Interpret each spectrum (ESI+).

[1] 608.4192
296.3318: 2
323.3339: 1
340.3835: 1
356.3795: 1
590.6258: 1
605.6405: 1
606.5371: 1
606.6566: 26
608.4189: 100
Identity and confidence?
Best ion formula, uncertain: C36H60NNaO3P+. Another ion of the same compound would help confirm this. RT 9.7 min.

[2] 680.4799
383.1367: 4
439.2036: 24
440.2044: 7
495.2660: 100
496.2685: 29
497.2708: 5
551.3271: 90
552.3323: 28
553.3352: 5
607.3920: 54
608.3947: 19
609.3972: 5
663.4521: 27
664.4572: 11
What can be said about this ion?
[M+NH4]+ of C42H63O4P, probably Tris(2,4-di-tert-butylphenyl)phosphate, CC(C)(C)c1ccc(OP(=O)(Oc2ccc(C(C)(C)C)cc2C(C)(C)C)Oc2ccc(C(C)(C)C)cc2C(C)(C)C)c(C(C)(C)C)c1. RT 10.3 min.

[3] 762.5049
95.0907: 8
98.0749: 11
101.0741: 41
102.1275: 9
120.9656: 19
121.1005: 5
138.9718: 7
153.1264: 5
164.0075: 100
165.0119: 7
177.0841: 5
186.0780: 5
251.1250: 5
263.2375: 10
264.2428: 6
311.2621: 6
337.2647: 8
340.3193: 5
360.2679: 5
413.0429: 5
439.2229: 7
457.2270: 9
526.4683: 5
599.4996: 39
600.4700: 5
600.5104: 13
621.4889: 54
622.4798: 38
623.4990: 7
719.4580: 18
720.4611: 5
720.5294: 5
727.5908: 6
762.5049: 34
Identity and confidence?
Best ion formula, uncertain: C41H74NNaO8P+. This scan alone may not settle the call. RT 10.4 min.

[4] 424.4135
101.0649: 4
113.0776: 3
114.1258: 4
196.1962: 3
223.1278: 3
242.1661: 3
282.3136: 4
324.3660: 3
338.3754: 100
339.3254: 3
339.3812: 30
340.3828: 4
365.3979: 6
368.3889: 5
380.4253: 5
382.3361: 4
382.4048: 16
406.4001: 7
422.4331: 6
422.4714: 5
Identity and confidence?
Best ion formula, uncertain: C27H54NO2+. This scan alone may not settle the call. RT 10.4 min.

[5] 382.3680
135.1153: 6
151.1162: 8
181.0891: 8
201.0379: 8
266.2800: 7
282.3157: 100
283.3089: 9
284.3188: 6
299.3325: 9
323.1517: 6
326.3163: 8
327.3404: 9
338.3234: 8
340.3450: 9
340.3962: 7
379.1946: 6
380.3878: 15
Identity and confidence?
Best ion formula, uncertain: C24H48NO2+. Estimated probability 0.70. RT 9.6 min.
Annotated peaks: m/z 282.3157 C19H40N+ | m/z 299.3325 C20H43O+

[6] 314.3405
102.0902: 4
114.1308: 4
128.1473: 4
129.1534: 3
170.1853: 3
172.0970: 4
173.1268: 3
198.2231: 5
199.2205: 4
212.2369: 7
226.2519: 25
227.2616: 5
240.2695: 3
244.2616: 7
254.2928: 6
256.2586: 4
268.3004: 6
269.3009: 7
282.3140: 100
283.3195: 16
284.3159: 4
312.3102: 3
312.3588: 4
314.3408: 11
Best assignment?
Best ion formula, uncertain: C20H44NO+. This scan alone may not settle the call. RT 9.8 min.

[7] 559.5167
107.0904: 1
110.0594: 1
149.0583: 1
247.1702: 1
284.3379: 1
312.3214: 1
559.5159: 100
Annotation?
Composition C34H68N2NaO2+; not identified further. Another ion of the same compound would help confirm this. RT 10.4 min.

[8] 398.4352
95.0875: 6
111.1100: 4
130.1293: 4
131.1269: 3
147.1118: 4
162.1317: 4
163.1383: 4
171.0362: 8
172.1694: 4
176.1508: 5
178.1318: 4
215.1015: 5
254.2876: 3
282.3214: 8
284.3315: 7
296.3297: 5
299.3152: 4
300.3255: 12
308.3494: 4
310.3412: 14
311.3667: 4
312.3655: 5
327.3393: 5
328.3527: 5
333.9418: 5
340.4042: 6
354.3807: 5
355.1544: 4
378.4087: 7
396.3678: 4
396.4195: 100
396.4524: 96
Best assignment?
Best ion formula, uncertain: C26H56NO+. This scan alone may not settle the call. RT 10.2 min.

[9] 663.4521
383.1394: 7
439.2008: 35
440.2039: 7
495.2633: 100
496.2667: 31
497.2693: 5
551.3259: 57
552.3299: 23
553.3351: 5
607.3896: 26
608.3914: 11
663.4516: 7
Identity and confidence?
Best ion formula, uncertain: C42H64O4P+. Another ion of the same compound would help confirm this. RT 10.2 min.

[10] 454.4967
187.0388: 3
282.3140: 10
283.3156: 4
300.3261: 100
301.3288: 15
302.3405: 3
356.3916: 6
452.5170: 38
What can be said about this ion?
Best ion formula, uncertain: C30H64NO+. Estimated probability 0.81. RT 10.1 min.
Annotated peaks: m/z 300.3261 C19H42NO+ | m/z 356.3916 C23H50NO+

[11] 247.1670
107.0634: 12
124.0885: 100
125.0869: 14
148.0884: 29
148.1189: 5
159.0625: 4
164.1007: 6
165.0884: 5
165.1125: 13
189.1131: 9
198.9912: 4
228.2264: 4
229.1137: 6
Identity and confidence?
Best ion formula, uncertain: C12H19N6+. This scan alone may not settle the call. Estimated probability 0.89. RT 9.8 min.
Annotated peaks: m/z 124.0885 C6H10N3+ | m/z 148.0884 C8H10N3+ | m/z 165.0884 C6H9N6+

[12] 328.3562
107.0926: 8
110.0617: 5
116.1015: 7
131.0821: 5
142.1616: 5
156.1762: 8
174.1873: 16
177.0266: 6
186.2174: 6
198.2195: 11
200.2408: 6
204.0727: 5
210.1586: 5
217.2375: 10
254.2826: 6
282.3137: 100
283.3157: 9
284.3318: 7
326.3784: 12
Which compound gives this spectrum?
Composition C21H46NO+; not identified further. This scan alone may not settle the call. RT 10.1 min.

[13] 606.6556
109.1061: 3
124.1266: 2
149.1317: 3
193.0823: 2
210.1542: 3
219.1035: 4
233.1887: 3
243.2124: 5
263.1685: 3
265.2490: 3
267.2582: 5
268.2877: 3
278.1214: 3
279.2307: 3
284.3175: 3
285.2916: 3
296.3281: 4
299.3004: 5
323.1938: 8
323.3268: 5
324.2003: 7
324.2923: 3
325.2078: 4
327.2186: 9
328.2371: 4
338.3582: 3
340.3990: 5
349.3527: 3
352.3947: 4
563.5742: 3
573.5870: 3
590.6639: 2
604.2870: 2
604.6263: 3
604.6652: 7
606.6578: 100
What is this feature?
Reads as siloxane background ion. This scan alone may not settle the call. Estimated probability 0.92. RT 9.9 min.

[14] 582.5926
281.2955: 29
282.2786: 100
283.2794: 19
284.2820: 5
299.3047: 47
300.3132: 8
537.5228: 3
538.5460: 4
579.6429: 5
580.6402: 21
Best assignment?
Best ion formula, uncertain: C36H76N3O2+. This scan alone may not settle the call. RT 10.4 min.

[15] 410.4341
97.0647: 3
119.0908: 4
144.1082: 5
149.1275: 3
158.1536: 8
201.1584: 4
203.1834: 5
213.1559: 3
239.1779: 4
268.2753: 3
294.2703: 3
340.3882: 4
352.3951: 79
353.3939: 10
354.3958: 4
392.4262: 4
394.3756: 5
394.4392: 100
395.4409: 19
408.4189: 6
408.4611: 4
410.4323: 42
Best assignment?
Composition C27H56NO+; not identified further. This scan alone may not settle the call. RT 9.7 min.

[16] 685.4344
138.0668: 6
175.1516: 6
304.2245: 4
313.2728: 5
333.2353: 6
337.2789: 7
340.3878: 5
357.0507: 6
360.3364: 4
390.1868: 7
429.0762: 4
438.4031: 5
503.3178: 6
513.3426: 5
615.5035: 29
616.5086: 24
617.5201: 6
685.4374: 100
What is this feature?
Reads as siloxane background ion. This scan alone may not settle the call. Estimated probability 0.90. RT 10.6 min.

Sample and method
Organisms in the study include: Trachymyrmex septentrionalis, Trichoderma sp. JKS1884
Instrument: maXis
Extract: dichloromethane:methanol 2:1
Material: fungus garden
Treatment: untreated (dry)
Time: day 4
Data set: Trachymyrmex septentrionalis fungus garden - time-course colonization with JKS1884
